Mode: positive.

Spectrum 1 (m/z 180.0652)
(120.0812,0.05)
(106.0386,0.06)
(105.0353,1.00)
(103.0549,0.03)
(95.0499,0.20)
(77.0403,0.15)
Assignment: Composition C9H10NO3+; not identified further. A better scan would help confirm this. Some main peaks are unassigned, so the spectrum may be mixed. Observed at 3.0 min.

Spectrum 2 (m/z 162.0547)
(162.0550,0.51) [C9H8NO2+ precursor]
(160.0372,0.04)
(149.0391,0.05)
(148.0386,0.04) [C8H6NO2+ loss of CH2]
(146.0612,0.09)
(145.0493,0.14)
(144.0440,0.73) [C9H6NO+ loss of H2O]
(134.0601,0.31) [C8H8NO+ loss of CO]
(133.0523,0.08)
(128.0238,0.05)
(119.0220,0.06)
(117.0540,0.10)
(116.0500,1.00) [C8H6N+ loss of CH2O2]
(107.0504,0.14)
(106.0656,0.05) [C7H8N+ loss of C2O2]
(105.0454,0.08)
(91.0533,0.09) [C7H7+ loss of C2HNO2]
(89.0402,0.38)
Assignment: Ion C9H8NO2+, likely [M+H]+ of C9H7NO2; structure open. A better scan would help confirm this. Estimated probability 0.93. Observed at 3.1 min.
Candidates for C9H7NO2 [M+H]+, with the chance of each: 19% 2,4-Quinolinediol, Oc1cc(O)c2ccccc2n1; 5% 2,8-Quinolinediol, O=c1ccc2cccc(O)c2[nH]1; 4% quinoline-2,6-diol, Oc1ccc2nc(O)ccc2c1; 3% 7-hydroxy-1H-quinolin-2-one, O=c1ccc2ccc(O)cc2[nH]1; 69% none of these

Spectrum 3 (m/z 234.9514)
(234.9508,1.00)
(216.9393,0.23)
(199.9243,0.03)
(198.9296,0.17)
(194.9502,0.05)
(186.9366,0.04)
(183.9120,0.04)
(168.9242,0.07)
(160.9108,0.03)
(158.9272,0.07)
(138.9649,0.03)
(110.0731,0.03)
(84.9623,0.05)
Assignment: Likely inorganic or metal-containing ion. Estimated probability 0.80. Observed at 2.1 min.

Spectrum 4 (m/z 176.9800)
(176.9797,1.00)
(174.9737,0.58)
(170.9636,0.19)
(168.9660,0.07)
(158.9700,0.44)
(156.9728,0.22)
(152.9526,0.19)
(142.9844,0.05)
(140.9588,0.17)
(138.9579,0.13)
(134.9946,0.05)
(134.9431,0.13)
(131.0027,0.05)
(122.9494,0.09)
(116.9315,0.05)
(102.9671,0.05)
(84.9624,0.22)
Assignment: Likely inorganic or metal-containing ion. Estimated probability 0.80. Observed at 2.1 min.

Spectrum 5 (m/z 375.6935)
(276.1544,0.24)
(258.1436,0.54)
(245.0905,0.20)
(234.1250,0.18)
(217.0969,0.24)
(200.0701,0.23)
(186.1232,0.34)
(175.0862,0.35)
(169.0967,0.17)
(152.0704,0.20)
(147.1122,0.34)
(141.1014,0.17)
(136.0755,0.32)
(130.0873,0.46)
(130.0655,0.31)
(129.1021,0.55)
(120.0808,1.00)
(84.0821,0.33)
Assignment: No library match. Formula: undetermined. By mass alone: 147.1122 C6H15N2O2+, 130.0655 C9H8N+, 120.0808 C8H10N+. Possible markers: 130.0655 (indole methylene), 120.0808 (phenylalanine immonium). Observed at 3.0 min.

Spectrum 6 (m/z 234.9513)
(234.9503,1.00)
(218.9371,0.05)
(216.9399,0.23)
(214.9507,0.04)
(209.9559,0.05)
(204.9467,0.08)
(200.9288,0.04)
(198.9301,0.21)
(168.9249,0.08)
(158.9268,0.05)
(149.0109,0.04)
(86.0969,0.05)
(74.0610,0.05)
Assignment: Likely inorganic or metal-containing ion. Estimated probability 0.80. Observed at 1.8 min.

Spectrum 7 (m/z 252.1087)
(236.9474,0.04)
(235.9512,0.10)
(234.9499,0.70)
(219.0291,0.03)
(216.9391,0.18)
(198.9322,0.10)
(162.0791,0.04)
(148.0718,0.03)
(137.0467,0.07) [C5H5N4O+ loss of C5H9NO2]
(136.0613,1.00) [C5H6N5+ loss of C5H8O3]
(119.0353,0.05) [C5H3N4+ loss of C5H11NO3]
Assignment: Tentatively Deoxyadenosine, Nc1ncnc2c1ncn2C1CC(O)C(CO)O1 (C10H13N5O3, [M+H]+). Estimated probability 0.63. Observed at 0.9 min.
Candidates for C10H13N5O3 [M+H]+, with the chance of each: 63% Deoxyadenosine, Nc1ncnc2c1ncn2C1CC(O)C(CO)O1; 5% cordycepin, Nc1ncnc2c1ncn2C1OC(CO)CC1O; 4% 5'-deoxyadenosine, CC1OC(n2cnc3c(N)ncnc32)C(O)C1O; 28% none of these

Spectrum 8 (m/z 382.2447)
(382.2441,0.04) [C18H32N5O4+ precursor]
(346.2204,0.02)
(251.1505,0.18) [C12H19N4O2+ loss of C6H13NO2]
(245.1832,0.03)
(224.1580,0.06)
(223.1546,0.40) [C11H19N4O+ loss of C7H13NO3]
(206.1289,0.04) [C11H16N3O+ loss of C7H16N2O3]
(179.1359,0.04)
(178.1337,0.27) [C10H16N3+]
(138.0658,0.04) [C6H8N3O+]
(136.0758,0.05) [C8H10NO+]
(129.1016,0.02)
(111.0750,0.06)
(110.0718,1.00) [C5H8N3+]
(93.0455,0.03)
(86.0977,0.05)
(84.0814,0.02)
(83.0620,0.04)
Assignment: [M+H]+ of C18H31N5O4; a weak lead is CCC(C)C(NC(=O)C(NC(=O)C(N)Cc1cnc[nH]1)C(C)CC)C(=O)O or something close to it. Likely class: Polypeptides. Estimated probability 0.52. Observed at 3.1 min.
Candidates for C18H31N5O4 [M+H]+, with the chance of each: 16% CC(C)CC(NC(=O)C(CC(C)C)NC(=O)C(N)Cc1cnc[nH]1)C(=O)O; 8% CCC(C)C(NC(=O)C(CC(C)C)NC(=O)C(N)Cc1cnc[nH]1)C(=O)O; 8% CCC(C)C(NC(=O)C(NC(=O)C(N)Cc1cnc[nH]1)C(C)CC)C(=O)O; 6% CCC(C)C(NC(=O)C(N)Cc1cnc[nH]1)C(=O)NC(CC(C)C)C(=O)O; 62% none of these

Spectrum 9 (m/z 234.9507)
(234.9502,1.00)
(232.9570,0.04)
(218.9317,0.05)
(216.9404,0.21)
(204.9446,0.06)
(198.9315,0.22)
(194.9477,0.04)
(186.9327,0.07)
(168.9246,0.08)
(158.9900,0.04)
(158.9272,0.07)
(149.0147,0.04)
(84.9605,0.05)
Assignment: Likely inorganic or metal-containing ion. Estimated probability 0.80. Observed at 1.5 min.

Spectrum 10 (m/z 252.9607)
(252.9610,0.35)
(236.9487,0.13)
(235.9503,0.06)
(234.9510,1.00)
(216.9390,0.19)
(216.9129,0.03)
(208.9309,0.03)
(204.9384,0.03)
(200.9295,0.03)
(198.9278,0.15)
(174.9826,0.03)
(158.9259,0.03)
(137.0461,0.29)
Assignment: Likely inorganic or metal-containing ion. Estimated probability 0.80. Observed at 1.5 min.

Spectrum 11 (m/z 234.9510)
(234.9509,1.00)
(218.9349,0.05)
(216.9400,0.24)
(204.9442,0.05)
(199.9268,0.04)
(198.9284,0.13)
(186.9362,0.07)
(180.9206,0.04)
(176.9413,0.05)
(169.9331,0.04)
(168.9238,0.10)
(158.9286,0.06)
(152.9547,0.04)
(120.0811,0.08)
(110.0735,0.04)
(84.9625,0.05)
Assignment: Likely inorganic or metal-containing ion. Estimated probability 0.80. Observed at 2.3 min.

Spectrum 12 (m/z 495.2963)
(495.2970,1.00) [C28H39N4O4+ precursor]
(479.2729,0.04)
(478.2694,0.13) [C28H36N3O4+ loss of NH3]
(467.2726,0.09)
(466.2698,0.28) [C27H36N3O4+ loss of CH3N]
(453.2589,0.02)
(452.2542,0.09) [C26H34N3O4+ loss of C2H5N]
(422.2144,0.03)
(421.2126,0.10) [C25H29N2O4+ loss of C3H10N2]
(350.1746,0.05) [C22H24NO3+ loss of C6H15N3O]
(271.0966,0.03)
(253.0866,0.03) [C16H13O3+]
(229.2016,0.03) [C11H25N4O+]
(225.0905,0.08) [C15H13O2+]
(155.1175,0.11) [C8H15N2O+]
(129.1387,0.04) [C7H17N2+]
(112.1119,0.07) [C7H14N+]
(100.0762,0.04) [C5H10NO+]
Assignment: Ion C28H39N4O4+, likely [M+H]+ of C28H38N4O4; structure open. Likely class: Macrolactams. Estimated probability 0.77. Observed at 3.4 min.
Candidates for C28H38N4O4 [M+H]+, with the chance of each: 17% O=C1CC2NCCCNCCCCN(CCCN1)C(=O)CCc1ccc(O)c(c1)Oc1ccc2cc1 (in silico); 83% none of these

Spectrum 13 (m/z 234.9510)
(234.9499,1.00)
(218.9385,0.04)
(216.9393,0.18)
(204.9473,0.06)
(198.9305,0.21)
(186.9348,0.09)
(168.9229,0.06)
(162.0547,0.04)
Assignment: Likely inorganic or metal-containing ion. Estimated probability 0.80. Observed at 1.1 min.

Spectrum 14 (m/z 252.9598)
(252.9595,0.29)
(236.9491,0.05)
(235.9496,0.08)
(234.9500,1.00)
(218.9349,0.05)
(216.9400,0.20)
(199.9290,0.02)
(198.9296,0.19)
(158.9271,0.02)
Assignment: Likely inorganic or metal-containing ion. Estimated probability 0.80. Observed at 2.1 min.

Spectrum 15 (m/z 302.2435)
(244.1727,0.13)
(243.1700,1.00) [C12H23N2O3+ loss of C3H9N]
(215.1734,0.04)
(200.1450,0.02)
(199.1442,0.14) [C10H19N2O2+ loss of C5H13NO]
(197.1648,0.04) [C11H21N2O+ loss of C4H11NO2]
(184.0969,0.08)
(175.1174,0.03)
(156.1023,0.04) [C8H14NO2+ loss of C7H18N2O]
(155.1542,0.02)
(140.1069,0.04) [C8H14NO+ loss of C7H18N2O2]
(138.0905,0.02)
(126.0219,0.02)
(112.1126,0.03)
(112.0523,0.04)
(110.0981,0.02)
(110.0711,0.02)
(84.0819,0.04)
Assignment: Ion formula probably C15H32N3O3+. Estimated probability 0.64. Observed at 0.3 min.

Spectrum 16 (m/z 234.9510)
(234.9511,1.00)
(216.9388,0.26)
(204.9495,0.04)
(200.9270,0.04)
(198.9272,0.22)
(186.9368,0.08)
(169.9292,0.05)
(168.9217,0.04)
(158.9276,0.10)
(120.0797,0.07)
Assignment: Likely inorganic or metal-containing ion. Estimated probability 0.80. Observed at 2.3 min.

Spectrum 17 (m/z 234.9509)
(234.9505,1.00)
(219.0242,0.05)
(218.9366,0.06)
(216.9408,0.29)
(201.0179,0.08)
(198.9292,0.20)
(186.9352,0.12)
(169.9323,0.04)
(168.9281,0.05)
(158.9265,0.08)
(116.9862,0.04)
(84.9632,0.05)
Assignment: Likely inorganic or metal-containing ion. Estimated probability 0.80. Observed at 2.2 min.

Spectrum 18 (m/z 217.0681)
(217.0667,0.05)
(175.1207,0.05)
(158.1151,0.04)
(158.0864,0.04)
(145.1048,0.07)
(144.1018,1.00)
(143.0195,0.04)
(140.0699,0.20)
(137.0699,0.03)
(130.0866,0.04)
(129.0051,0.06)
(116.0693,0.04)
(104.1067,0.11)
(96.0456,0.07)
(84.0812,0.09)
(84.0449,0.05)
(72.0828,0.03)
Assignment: Ion formula probably C7H14NaO6+. This spectrum alone may not be enough to confirm it. Some main peaks are unassigned, so the spectrum may be mixed. Observed at 0.3 min.

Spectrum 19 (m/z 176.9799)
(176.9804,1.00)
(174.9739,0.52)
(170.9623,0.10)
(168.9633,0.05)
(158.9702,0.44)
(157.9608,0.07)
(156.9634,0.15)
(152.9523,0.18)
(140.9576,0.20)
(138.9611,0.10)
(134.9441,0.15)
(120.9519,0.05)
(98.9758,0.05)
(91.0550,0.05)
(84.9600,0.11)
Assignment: Likely inorganic or metal-containing ion. Estimated probability 0.80. Observed at 2.0 min.

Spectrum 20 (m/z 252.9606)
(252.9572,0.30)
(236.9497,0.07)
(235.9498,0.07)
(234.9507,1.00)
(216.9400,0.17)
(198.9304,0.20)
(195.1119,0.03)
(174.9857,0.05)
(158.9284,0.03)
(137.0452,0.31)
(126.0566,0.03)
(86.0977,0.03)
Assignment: Likely inorganic or metal-containing ion. Estimated probability 0.80. Observed at 1.5 min.

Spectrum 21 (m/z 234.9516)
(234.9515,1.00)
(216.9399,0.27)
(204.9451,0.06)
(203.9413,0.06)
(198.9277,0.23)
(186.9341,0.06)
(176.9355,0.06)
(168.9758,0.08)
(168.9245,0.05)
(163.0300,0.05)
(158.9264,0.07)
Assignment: Likely inorganic or metal-containing ion. Estimated probability 0.80. Observed at 1.3 min.

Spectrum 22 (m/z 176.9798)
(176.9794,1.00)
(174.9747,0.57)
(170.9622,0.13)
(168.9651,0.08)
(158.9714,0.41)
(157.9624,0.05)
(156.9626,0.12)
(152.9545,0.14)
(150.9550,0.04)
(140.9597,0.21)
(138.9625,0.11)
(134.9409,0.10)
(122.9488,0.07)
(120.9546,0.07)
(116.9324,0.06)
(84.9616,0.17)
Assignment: Likely inorganic or metal-containing ion. Estimated probability 0.80. Observed at 1.9 min.

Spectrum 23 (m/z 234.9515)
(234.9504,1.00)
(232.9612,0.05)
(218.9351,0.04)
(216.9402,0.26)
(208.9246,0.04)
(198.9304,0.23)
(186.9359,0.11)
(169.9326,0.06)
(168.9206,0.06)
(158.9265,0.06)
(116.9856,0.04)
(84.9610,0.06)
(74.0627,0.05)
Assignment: Likely inorganic or metal-containing ion. Estimated probability 0.80. Observed at 2.0 min.

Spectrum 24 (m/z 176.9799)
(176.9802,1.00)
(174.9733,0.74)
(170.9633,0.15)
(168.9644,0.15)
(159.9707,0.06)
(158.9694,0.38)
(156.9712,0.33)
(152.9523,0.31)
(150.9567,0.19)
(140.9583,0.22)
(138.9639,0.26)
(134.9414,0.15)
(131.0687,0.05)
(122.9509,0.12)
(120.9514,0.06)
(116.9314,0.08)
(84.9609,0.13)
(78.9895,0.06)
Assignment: Likely inorganic or metal-containing ion. Estimated probability 0.80. Observed at 2.1 min.

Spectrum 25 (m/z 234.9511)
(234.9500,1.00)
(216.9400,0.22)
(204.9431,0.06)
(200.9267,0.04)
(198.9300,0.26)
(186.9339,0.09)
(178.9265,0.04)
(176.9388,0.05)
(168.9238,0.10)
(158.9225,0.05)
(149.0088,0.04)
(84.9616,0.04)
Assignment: Likely inorganic or metal-containing ion. Estimated probability 0.80. Observed at 1.7 min.

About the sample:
Organism or sample type: Mus musculus
Instrument: maXis
Study design: Untargeted LC-MS/MS metabolomics of mouse samples from a study of type I and type II natural killer T cells in non-alcoholic steatohepatitis.
Preparation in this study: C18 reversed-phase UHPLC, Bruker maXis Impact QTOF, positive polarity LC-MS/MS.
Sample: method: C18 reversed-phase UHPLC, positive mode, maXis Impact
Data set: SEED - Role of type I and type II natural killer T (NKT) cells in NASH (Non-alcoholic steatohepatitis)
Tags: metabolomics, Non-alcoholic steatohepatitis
